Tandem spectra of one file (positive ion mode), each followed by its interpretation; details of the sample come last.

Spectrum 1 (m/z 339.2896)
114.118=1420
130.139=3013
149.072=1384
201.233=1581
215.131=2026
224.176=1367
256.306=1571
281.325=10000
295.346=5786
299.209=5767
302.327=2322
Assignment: Ion formula C21H39O3+; adduct and structure open. A better scan would help confirm this. Some main peaks are unassigned, so the spectrum may be mixed. Retention time: 1260 s.

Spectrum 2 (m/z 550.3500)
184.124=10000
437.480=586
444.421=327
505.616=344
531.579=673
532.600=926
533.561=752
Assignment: Tentatively the lipid PC 19:1 (C27H52NO8P, [M+H]+). A better scan would help confirm this. Retention time: 1253 s.

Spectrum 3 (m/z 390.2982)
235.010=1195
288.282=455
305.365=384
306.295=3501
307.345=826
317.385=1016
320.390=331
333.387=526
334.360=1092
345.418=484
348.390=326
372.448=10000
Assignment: Ion formula C22H41NNaO3+; adduct and structure open. Another ion of the same compound would help confirm this. Retention time: 1246 s.

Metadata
Organism or sample type: Homo sapiens
MS platform: LTQ Orbitrap Velos
Method: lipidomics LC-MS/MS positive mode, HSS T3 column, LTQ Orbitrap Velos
Treatment: icMERS-CoV infection
Time: 12 h
Material: primary human airway epithelial cells
Data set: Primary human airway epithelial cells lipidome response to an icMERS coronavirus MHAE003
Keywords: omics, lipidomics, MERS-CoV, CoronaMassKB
